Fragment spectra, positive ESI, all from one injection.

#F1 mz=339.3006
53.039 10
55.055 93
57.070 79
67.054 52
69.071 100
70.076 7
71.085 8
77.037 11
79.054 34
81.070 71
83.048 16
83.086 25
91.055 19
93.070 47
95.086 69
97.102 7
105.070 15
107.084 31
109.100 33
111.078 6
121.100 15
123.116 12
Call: Small ions: 123.116 C9H15+, 105.070 C8H9+, 97.102 C7H13+, 95.086 C7H11+, 93.070 C7H9+, 91.055 C7H7+, 83.086 C6H11+, 81.070 C6H9+, 71.085 C5H11+, 69.071 C5H9+, 67.054 C5H7+, 57.070 C4H9+, 55.055 C4H7+, 53.039 C4H5+. Tentative formulas, best first: C20H39N2O2+ (100% of fragment height); C25H39+ (96% of fragment height). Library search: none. RT 43.8 min.

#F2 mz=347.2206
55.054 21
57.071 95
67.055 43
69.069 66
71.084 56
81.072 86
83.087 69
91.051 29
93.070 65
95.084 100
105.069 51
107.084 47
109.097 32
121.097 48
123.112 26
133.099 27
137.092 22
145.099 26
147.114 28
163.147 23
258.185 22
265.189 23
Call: Composition C21H31O4+; not identified further. RT 43.8 min.

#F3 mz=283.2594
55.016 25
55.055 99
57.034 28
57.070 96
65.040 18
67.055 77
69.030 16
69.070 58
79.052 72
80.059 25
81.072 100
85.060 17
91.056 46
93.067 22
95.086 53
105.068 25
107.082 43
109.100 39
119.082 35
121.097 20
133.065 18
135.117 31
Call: Tentative composition C18H35O2+. Much of the strong signal is not assigned to this ion. RT 43.8 min.

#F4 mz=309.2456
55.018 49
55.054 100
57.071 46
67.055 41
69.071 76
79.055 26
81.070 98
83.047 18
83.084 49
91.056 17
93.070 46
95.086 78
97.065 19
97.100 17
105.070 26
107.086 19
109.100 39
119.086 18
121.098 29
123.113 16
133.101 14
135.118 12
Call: Small ions: 135.118 C10H15+, 107.086 C8H11+, 105.070 C8H9+, 97.100 C7H13+, 95.086 C7H11+, 93.070 C7H9+, 83.084 C6H11+, 81.070 C6H9+, 79.055 C6H7+, 67.055 C5H7+, 57.071 C4H9+, 55.054 C4H7+, 55.018 C3H3O+. Formula: undetermined. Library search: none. RT 44.1 min.

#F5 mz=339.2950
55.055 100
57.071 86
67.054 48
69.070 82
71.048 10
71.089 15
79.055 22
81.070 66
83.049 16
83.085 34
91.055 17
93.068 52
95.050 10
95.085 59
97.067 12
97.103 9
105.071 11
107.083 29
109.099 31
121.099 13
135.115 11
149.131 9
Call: Small ions: 95.085 C7H11+, 95.050 C6H7O+, 83.085 C6H11+, 81.070 C6H9+, 79.055 C6H7+, 69.070 C5H9+, 67.054 C5H7+, 57.071 C4H9+, 55.055 C4H7+. Formula: undetermined. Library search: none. RT 44.0 min.

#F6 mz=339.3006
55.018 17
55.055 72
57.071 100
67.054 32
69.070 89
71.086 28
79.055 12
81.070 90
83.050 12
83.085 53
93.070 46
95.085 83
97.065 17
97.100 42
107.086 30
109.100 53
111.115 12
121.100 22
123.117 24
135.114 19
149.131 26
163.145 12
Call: Small ions: 123.117 C9H15+, 111.115 C8H15+, 107.086 C8H11+, 97.100 C7H13+, 93.070 C7H9+, 83.085 C6H11+, 81.070 C6H9+, 79.055 C6H7+, 71.086 C5H11+, 69.070 C5H9+, 67.054 C5H7+, 57.071 C4H9+, 55.055 C4H7+, 55.018 C3H3O+. Tentative formulas, best first: C20H39N2O2+ (97% of fragment height); C25H39+ (90% of fragment height). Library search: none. RT 43.8 min.

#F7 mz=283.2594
55.018 21 C3H3O+
55.056 39 C4H7+
57.071 100
67.055 33
69.069 47 C5H9+
71.085 69 C5H11+
81.071 45 C6H9+
83.086 27 C6H11+
85.062 37
93.071 51 C7H9+
95.085 73 C7H11+
97.098 38
105.070 17 C8H9+
107.083 35
109.100 24 C8H13+
111.116 17 C8H15+
121.099 22
123.114 39
135.115 27 C10H15+
145.100 14
223.207 14
283.259 15 C18H35O2+ precursor
Call: Tentative composition C18H35O2+. RT 43.8 min.

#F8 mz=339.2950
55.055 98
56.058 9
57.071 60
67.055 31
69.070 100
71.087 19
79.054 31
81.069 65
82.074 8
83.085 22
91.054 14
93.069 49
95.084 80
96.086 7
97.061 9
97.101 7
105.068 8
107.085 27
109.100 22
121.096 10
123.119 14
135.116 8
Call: Small ions: 135.116 C10H15+, 107.085 C8H11+, 97.101 C7H13+, 91.054 C7H7+, 83.085 C6H11+, 79.054 C6H7+, 71.087 C5H11+, 69.070 C5H9+, 67.055 C5H7+, 57.071 C4H9+, 55.055 C4H7+. Formula: undetermined. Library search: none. RT 43.9 min.

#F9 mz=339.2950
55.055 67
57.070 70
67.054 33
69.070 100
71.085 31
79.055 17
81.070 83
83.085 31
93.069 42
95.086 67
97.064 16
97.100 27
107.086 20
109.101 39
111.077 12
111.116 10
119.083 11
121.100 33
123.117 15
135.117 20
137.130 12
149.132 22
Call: Small ions: 135.117 C10H15+, 123.117 C9H15+, 111.116 C8H15+, 109.101 C8H13+, 107.086 C8H11+, 97.100 C7H13+, 95.086 C7H11+, 83.085 C6H11+, 81.070 C6H9+, 79.055 C6H7+, 71.085 C5H11+, 69.070 C5H9+, 67.054 C5H7+, 57.070 C4H9+, 55.055 C4H7+. Formula: undetermined. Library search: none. RT 43.9 min.

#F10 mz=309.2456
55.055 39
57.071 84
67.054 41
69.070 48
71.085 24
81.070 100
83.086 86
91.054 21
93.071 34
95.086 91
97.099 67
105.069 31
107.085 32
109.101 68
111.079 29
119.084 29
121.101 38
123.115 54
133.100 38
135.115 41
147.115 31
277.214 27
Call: Small ions: 109.101 C8H13+, 107.085 C8H11+, 97.099 C7H13+, 95.086 C7H11+, 93.071 C7H9+, 91.054 C7H7+, 83.086 C6H11+, 81.070 C6H9+, 71.085 C5H11+, 69.070 C5H9+, 67.054 C5H7+, 57.071 C4H9+, 55.055 C4H7+. Formula: undetermined. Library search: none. RT 44.1 min.

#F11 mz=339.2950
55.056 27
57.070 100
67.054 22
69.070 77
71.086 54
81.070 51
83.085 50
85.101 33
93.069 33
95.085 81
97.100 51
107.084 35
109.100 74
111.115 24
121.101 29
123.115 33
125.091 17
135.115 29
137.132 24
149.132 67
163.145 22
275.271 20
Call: Small ions: 137.132 C10H17+, 97.100 C7H13+, 93.069 C7H9+, 85.101 C6H13+, 83.085 C6H11+, 81.070 C6H9+, 71.086 C5H11+, 69.070 C5H9+, 67.054 C5H7+, 57.070 C4H9+. Formula: undetermined. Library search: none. RT 44.0 min.

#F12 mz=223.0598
55.054 21 C4H7+
66.046 27
76.030 15
77.038 79 C6H5+
78.047 100
79.055 36 C6H7+
88.029 13
89.039 19 C7H5+
94.041 11
105.034 52 C7H5O+
106.039 44
107.049 19 C7H7O+
107.082 13
116.025 12
123.049 16
133.026 56
134.033 40
135.039 12
150.032 15
160.019 11
162.031 55
179.028 11
Call: [M+H]+ of C11H10O5; probably Isofraxidin, COc1cc2ccc(=O)oc2c(OC)c1O or a near isomer. Class: Coumarins and derivatives. RT 43.8 min.
Candidates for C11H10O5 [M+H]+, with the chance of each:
  Isofraxidin, COc1cc2ccc(=O)oc2c(OC)c1O 0.08
  Fraxidin, COc1cc2ccc(=O)oc2c(O)c1OC 0.08
  not listed 0.84

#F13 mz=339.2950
55.055 38 C4H7+
57.070 100 C4H9+
69.070 79 C5H9+
71.086 68 C5H11+
81.071 87 C6H9+
83.047 19
83.085 82 C6H11+
85.101 28 C6H13+
93.068 37 C7H9+
95.084 75 C7H11+
97.064 20 C6H9O+
97.101 38 C7H13+
107.084 48 C8H11+
109.098 80
111.114 28
121.100 42
123.117 26 C9H15+
125.092 20
135.114 16
149.131 55 C11H17+
163.143 33 C7H19N2O2+
275.269 17 C15H35N2O2+ (loss of C5H4)
Call: Tentative composition C20H39N2O2+. RT 43.9 min.

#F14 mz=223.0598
55.054 12 C4H7+
67.055 17 C5H7+
69.070 10
79.053 19 C6H7+
81.070 16
91.054 19 C7H7+
107.048 45 C7H7O+
107.084 21 C8H11+
109.099 12
119.087 12
133.100 15
134.034 13
135.041 30
162.027 80
163.038 32 C9H7O3+ (loss of C2H4O2)
178.026 11
179.031 27 C9H7O4+ (loss of C2H4O)
190.025 91
191.028 22
207.028 36 C10H7O5+ (loss of CH4)
208.034 54
223.060 100 C11H11O5+ precursor
Call: [M+H]+ of C11H10O5; a weak lead is Fraxidin, COc1cc2ccc(=O)oc2c(O)c1OC or something close to it. Class: Coumarins and derivatives. RT 43.9 min.
Candidates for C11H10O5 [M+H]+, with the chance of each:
  Fraxidin, COc1cc2ccc(=O)oc2c(O)c1OC 0.14
  Isofraxidin, COc1cc2ccc(=O)oc2c(OC)c1O 0.09
  Leptodactylone, COc1cc(OC)c2ccc(=O)oc2c1O 0.07
  not listed 0.70

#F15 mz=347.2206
57.071 43 C4H9+
69.074 13
71.084 39 C5H11+
81.070 29 C6H9+
83.085 18 C6H11+
85.101 16 C6H13+
93.070 18 C7H9+
95.084 44 C7H11+
97.096 16
105.070 12 C8H9+
107.082 14
109.101 24 C8H13+
111.080 16 C7H11O+
119.086 13 C9H11+
121.101 17
123.116 13 C9H15+
133.102 11
145.105 14
147.116 17 C11H15+
149.130 17
198.130 13
347.220 100 C19H32NaO4+ precursor
Call: Ion C19H32NaO4+, likely [M+Na]+ of C19H32O4; structure open. This ion alone may not settle the call. RT 43.8 min.

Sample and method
Sample origin: Sarcandra hainanensis
Instrument: 6520B Q-TOF LC/MS
Preparation in this study: Plant extract analysed by UPLC-MS/MS on an Agilent 6520B Q-TOF in positive mode, with separate acquisitions for precursor ranges 200-400, 400-600 and 600-1000.
Study design: UPLC-MS/MS profiling of a Sarcandra hainanensis plant extract to discover lindenane sesquiterpenoids. Runs differ only by the precursor m/z range acquired; there is no comparison between experimental groups.
This injection: material: plant extract
Study: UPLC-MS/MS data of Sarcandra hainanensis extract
